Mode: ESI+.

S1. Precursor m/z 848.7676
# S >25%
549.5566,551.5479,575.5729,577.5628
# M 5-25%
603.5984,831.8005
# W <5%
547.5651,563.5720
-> Best ion formula, uncertain: C53H102NO6+. tR 28.0 min.
Fragment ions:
m/z 549.5566 C37H73O2+
m/z 563.5720 C38H75O2+
m/z 575.5729 C39H75O2+

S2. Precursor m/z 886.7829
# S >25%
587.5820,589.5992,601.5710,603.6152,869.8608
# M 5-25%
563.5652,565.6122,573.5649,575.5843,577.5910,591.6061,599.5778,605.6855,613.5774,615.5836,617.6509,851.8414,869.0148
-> Best ion formula, uncertain: C56H104NO6+. tR 27.9 min.

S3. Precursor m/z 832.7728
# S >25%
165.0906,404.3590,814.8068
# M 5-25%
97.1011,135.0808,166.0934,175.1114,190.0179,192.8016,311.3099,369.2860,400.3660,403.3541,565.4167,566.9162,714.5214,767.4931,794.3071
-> Best ion formula, uncertain: C53H102NO5+. tR 28.3 min.

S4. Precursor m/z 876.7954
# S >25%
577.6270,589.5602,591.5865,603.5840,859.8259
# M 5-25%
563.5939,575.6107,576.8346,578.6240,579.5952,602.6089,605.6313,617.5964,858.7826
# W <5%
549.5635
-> Ion formula C55H106NO6+; adduct and structure open. This scan alone may not settle the call. tR 28.3 min.

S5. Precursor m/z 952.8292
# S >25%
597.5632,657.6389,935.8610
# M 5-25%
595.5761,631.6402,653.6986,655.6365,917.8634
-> Best ion formula, uncertain: C61H110NO6+. Much of the strong signal is not assigned to this ion. tR 28.3 min.

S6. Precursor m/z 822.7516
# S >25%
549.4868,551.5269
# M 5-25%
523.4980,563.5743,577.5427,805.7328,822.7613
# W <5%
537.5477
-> Ion formula C51H100NO6+; adduct and structure open. Likely class: Glycerolipids. This scan alone may not settle the call. tR 28.0 min.
Fragment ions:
m/z 549.4868 C35H65O4+
m/z 563.5743 C38H75O2+
m/z 822.7613 C51H100NO6+ (precursor)

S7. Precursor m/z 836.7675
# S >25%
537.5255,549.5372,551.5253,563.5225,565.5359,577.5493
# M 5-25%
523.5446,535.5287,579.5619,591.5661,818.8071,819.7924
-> Best ion formula, uncertain: C52H102NO6+. tR 28.3 min.

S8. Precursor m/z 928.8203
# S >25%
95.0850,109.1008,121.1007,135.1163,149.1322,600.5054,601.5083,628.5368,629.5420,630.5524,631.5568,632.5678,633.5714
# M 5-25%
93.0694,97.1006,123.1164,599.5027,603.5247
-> Ion formula C59H108NO6+; adduct and structure open. The selected precursor is its M+2 isotope peak. tR 28.1 min.

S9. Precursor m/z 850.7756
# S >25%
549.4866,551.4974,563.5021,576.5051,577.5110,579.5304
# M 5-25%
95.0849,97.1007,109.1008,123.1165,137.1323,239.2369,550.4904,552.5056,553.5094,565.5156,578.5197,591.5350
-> Ion formula C53H102NO6+; adduct and structure open. Likely class: Glycerolipids. The selected precursor is its M+2 isotope peak. tR 28.1 min.

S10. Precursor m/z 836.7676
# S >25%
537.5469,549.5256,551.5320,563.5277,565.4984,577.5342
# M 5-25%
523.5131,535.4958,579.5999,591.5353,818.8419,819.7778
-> Best ion formula, uncertain: C52H102NO6+. tR 28.0 min.

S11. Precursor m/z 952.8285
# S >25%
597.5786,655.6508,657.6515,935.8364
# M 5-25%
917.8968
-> Best ion formula, uncertain: C61H110NO6+. tR 28.1 min.

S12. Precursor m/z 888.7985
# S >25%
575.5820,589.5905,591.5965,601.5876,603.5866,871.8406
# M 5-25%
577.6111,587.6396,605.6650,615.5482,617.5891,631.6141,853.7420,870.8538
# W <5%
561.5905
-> Best ion formula, uncertain: C56H106NO6+. This scan alone may not settle the call. tR 28.3 min.

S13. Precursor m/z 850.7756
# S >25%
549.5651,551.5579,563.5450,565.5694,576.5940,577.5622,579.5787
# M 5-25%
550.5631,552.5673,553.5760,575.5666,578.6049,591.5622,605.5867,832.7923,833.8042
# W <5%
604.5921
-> Ion formula C53H102NO6+; adduct and structure open. The selected precursor is its M+2 isotope peak. tR 28.1 min.

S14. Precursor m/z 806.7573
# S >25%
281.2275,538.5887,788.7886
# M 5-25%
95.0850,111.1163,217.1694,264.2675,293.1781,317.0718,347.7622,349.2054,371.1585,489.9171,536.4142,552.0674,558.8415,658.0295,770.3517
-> Best ion formula, uncertain: C51H100NO5+. tR 28.2 min.

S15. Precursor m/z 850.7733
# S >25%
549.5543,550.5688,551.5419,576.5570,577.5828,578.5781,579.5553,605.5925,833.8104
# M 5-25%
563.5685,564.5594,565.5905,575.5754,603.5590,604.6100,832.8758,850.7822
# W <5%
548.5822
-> Best ion formula, uncertain: C53H102NO6+. The selected precursor is its M+2 isotope peak. tR 27.9 min.

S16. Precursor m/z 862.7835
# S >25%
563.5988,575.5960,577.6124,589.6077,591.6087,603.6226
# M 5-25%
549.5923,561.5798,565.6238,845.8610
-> Best ion formula, uncertain: C54H104NO6+. This scan alone may not settle the call. tR 28.2 min.
Fragment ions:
m/z 549.5923 C38H77O+
m/z 565.6238 C39H81O+
m/z 591.6087 C40H79O2+

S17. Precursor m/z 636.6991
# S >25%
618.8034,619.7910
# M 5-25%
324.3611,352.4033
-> Best ion formula, uncertain: C43H90NO+. tR 28.2 min.

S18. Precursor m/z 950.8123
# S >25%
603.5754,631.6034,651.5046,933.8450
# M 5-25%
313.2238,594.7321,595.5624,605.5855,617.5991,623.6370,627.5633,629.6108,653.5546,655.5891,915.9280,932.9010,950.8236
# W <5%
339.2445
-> Best ion formula, uncertain: C61H108NO6+. tR 28.0 min.

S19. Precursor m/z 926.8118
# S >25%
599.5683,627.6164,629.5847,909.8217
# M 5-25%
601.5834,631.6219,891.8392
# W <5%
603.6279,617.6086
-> Best ion formula, uncertain: C59H108NO6+. This scan alone may not settle the call. tR 28.0 min.

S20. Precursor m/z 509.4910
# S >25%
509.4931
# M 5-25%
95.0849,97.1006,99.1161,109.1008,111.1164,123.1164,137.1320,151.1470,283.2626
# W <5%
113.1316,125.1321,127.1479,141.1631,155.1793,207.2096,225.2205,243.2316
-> Best ion formula, uncertain: C33H65O3+. tR 28.2 min.
Fragment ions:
m/z 95.0849 C7H11+
m/z 97.1006 C7H13+
m/z 99.1161 C7H15+
m/z 109.1008 C8H13+
m/z 111.1164 C8H15+
m/z 113.1316 C8H17+
m/z 123.1164 C9H15+
m/z 125.1321 C9H17+
m/z 127.1479 C9H19+
m/z 137.1320 C10H17+
m/z 141.1631 C10H21+
m/z 151.1470 C11H19+
m/z 155.1793 C11H23+
m/z 207.2096 C15H27+
m/z 225.2205 C15H29O+
m/z 243.2316 C15H31O2+
m/z 283.2626 C18H35O2+
m/z 509.4931 C33H65O3+ (precursor)

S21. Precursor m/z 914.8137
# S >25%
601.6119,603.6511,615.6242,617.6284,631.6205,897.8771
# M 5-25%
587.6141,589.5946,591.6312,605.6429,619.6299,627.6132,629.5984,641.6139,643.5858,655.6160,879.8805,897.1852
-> Best ion formula, uncertain: C58H108NO6+. tR 28.3 min.

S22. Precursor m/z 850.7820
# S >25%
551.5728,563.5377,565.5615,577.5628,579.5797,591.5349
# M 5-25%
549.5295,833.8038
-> Best ion formula, uncertain: C53H104NO6+. tR 28.3 min.
Fragment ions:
m/z 551.5728 C37H75O2+
m/z 563.5377 C37H71O3+
m/z 591.5349 C38H71O4+

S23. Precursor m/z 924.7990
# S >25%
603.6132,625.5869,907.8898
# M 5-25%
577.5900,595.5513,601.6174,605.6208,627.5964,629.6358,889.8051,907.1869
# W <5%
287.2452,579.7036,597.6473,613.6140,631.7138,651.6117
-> Best ion formula, uncertain: C59H106NO6+. tR 27.9 min.

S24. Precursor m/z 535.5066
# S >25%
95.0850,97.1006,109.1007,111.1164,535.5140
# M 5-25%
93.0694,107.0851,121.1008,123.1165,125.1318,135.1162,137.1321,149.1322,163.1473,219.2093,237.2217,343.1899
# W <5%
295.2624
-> Best ion formula, uncertain: C35H67O3+. tR 28.2 min.
Fragment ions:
m/z 93.0694 C7H9+
m/z 95.0850 C7H11+
m/z 97.1006 C7H13+
m/z 107.0851 C8H11+
m/z 109.1007 C8H13+
m/z 111.1164 C8H15+
m/z 121.1008 C9H13+
m/z 123.1165 C9H15+
m/z 125.1318 C9H17+
m/z 135.1162 C10H15+
m/z 137.1321 C10H17+
m/z 149.1322 C11H17+
m/z 163.1473 C12H19+
m/z 219.2093 C16H27+
m/z 237.2217 C16H29O+
m/z 295.2624 C19H35O2+

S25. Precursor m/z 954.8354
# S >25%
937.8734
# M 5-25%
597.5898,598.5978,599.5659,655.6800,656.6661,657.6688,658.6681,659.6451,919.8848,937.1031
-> Ion formula C61H110NO6+; adduct and structure open. The selected precursor is its M+2 isotope peak. tR 28.1 min.

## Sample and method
Source given for the study: soil microbial community
Instrument: LTQ Orbitrap Velos Pro
Treatment: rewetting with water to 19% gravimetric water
Material: arid grassland soil
Method: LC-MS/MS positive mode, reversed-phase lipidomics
Time: 30 min after wet-up
Project: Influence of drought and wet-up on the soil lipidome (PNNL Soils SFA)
Tags: soil lipidomics, drought, wet-up
